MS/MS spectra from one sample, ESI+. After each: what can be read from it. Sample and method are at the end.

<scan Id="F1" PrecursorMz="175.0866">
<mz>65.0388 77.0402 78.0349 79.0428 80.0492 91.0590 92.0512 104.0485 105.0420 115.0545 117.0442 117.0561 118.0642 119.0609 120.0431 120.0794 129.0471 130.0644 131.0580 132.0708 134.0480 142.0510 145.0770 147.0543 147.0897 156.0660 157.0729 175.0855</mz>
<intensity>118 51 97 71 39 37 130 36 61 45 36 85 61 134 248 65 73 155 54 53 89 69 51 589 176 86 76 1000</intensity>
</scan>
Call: Best ion formula, uncertain: C10H11N2O+. This spectrum alone may not be enough to confirm it. It comes off at 281 s.

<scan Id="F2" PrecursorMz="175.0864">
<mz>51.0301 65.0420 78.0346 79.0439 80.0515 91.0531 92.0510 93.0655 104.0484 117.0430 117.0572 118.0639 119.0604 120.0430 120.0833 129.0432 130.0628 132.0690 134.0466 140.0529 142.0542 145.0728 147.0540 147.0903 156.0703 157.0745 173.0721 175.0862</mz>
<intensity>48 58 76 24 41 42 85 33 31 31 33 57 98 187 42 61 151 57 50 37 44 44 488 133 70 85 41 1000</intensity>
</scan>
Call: Fragments with one fitting formula: 119.0604 C7H7N2+, 78.0346 C5H4N+. It comes off at 282 s.

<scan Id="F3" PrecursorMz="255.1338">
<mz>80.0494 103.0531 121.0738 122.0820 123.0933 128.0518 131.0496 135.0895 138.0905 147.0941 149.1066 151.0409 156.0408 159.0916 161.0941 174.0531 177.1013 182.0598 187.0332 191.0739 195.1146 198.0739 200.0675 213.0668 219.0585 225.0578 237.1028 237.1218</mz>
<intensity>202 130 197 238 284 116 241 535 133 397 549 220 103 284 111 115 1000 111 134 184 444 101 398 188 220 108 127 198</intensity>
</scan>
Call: Ion formula C12H19N2O4+; adduct and structure open. This ion alone may not settle the call. It comes off at 282 s.

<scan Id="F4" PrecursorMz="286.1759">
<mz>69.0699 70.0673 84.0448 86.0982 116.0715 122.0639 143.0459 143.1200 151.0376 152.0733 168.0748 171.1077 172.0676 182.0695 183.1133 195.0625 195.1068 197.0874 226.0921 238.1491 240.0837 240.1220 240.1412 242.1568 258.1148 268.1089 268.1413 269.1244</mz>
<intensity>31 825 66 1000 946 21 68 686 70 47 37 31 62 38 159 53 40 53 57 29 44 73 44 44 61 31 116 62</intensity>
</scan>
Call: Ion formula C13H24N3O4+; adduct and structure open. This scan alone may not settle the call. Much of the strong signal is not assigned to this ion. It comes off at 283 s.

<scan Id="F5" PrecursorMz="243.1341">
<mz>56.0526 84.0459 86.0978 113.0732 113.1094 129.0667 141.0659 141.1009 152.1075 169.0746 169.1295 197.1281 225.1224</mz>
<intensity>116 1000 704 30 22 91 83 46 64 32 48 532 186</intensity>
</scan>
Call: Best ion formula, uncertain: C11H19N2O4+. This ion alone may not settle the call. It comes off at 283 s.

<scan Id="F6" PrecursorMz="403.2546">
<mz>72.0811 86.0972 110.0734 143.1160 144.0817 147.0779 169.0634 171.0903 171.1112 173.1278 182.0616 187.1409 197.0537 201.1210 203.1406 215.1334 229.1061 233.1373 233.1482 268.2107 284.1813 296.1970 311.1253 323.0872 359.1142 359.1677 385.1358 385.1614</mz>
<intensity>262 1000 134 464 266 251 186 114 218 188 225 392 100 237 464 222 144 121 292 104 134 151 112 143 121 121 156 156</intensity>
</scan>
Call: Fragments with one fitting formula: 144.0817 C10H10N+, 86.0972 C5H12N+, 72.0811 C4H10N+. Commonly read as 86.0972 (leucine or isoleucine immonium), though other structures fit. It comes off at 285 s.

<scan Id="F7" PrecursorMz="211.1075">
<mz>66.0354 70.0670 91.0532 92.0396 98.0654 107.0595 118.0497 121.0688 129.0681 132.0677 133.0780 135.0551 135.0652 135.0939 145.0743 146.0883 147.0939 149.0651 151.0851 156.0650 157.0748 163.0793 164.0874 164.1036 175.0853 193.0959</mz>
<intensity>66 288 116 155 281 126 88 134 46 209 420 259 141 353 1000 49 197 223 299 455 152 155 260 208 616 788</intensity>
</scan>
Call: Best ion formula, uncertain: C10H15N2O3+. This ion alone may not settle the call. It comes off at 289 s.

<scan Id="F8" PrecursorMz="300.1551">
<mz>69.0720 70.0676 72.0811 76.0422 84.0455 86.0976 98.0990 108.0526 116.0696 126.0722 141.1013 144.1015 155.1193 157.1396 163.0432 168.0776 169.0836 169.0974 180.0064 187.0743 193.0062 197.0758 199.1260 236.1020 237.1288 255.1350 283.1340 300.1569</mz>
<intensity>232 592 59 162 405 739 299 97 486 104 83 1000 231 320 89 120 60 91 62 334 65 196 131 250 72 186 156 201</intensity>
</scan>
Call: Best ion formula, uncertain: C13H22N3O5+. Estimated probability 0.54. It comes off at 289 s.
Peaks: m/z 72.0811 C4H10N+; m/z 84.0455 C4H6NO+; m/z 86.0976 C5H12N+; m/z 144.1015 C7H14NO2+; m/z 155.1193 C8H15N2O+; m/z 168.0776 C7H10N3O2+; m/z 169.0974 C8H13N2O2+; m/z 187.0743 C10H9N3O+•; m/z 236.1020 C11H14N3O3+ (C2H8O2 lost); m/z 255.1350 C12H19N2O4+ (CH3NO lost); m/z 300.1569 C13H22N3O5+ precursor

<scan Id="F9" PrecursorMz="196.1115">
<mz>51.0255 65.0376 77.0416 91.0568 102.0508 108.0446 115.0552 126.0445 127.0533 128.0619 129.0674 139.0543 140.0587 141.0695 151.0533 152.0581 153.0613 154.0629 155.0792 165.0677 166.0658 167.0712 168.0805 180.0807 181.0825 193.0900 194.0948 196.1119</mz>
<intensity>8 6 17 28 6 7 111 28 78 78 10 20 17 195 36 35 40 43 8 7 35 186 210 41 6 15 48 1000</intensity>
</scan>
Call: Best ion formula, uncertain: C14H14N+. This spectrum alone may not be enough to confirm it. Estimated probability 0.71. It comes off at 291 s.
Peaks: m/z 115.0552 C9H7+ (C5H7N lost); m/z 128.0619 C10H8+•; m/z 139.0543 C11H7+ (C3H7N lost); m/z 141.0695 C11H9+ (C3H5N lost); m/z 166.0658 C12H8N+ (C2H6 lost); m/z 168.0805 C12H10N+ (C2H4 lost); m/z 180.0807 C13H10N+ (CH4 lost); m/z 196.1119 C14H14N+ precursor

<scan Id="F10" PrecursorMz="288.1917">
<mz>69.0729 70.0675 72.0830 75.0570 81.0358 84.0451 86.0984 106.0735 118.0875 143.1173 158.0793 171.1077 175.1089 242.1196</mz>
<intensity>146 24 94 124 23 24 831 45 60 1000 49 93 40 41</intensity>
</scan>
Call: Ion formula C13H26N3O4+; adduct and structure open. This scan alone may not settle the call. Much of the strong signal is not assigned to this ion. It comes off at 291 s.

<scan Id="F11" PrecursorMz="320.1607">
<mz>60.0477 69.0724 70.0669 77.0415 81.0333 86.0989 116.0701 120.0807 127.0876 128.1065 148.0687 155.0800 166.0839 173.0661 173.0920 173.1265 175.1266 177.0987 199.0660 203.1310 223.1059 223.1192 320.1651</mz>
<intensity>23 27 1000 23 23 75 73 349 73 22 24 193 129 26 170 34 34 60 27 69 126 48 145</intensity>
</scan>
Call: Best ion formula, uncertain: C16H22N3O4+. This scan alone may not settle the call. Much of the strong signal is not assigned to this ion. It comes off at 291 s.

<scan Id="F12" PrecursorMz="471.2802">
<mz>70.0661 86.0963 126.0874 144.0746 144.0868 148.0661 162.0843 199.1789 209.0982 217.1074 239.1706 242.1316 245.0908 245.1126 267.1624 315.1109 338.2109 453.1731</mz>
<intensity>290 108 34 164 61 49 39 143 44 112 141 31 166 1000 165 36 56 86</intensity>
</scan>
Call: Best ion formula, uncertain: C22H39N4O7+. This spectrum alone may not be enough to confirm it. Estimated probability 0.57. It comes off at 295 s.
Peaks: m/z 70.0661 C4H8N+; m/z 86.0963 C5H12N+; m/z 239.1706 C8H23N4O4+; m/z 245.0908 C10H15NO6+•; m/z 245.1126 C10H17N2O5+

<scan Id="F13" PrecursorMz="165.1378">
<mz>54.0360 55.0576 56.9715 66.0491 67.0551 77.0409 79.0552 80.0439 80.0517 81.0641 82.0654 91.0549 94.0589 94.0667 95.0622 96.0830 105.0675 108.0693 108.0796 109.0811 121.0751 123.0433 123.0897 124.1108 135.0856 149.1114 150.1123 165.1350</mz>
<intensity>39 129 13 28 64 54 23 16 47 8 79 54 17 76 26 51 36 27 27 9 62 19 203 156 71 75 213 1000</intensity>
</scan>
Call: Fragments with one fitting formula: 91.0549 C7H7+, 82.0654 C5H8N+, 79.0552 C6H7+, 67.0551 C5H7+. Commonly read as 91.0549 (benzyl or tropylium), though other structures fit. It comes off at 296 s.

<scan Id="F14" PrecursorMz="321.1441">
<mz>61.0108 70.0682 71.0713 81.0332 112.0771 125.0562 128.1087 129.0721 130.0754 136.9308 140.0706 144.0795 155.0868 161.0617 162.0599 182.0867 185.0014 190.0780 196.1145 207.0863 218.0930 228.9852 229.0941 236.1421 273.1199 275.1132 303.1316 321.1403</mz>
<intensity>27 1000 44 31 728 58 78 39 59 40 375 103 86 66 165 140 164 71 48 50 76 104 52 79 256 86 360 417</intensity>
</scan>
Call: Best ion formula, uncertain: C16H21N2O5+. It comes off at 297 s.

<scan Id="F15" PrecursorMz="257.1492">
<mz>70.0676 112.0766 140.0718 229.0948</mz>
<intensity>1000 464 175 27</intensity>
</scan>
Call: Best ion formula, uncertain: C12H21N2O4+. Much of the strong signal is not assigned to this ion. It comes off at 299 s.

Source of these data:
Source given for the study: vinegar
Mass spectrometer: Agilent 5977B,  TripleTOF5600
Material: commercial vinegar
Data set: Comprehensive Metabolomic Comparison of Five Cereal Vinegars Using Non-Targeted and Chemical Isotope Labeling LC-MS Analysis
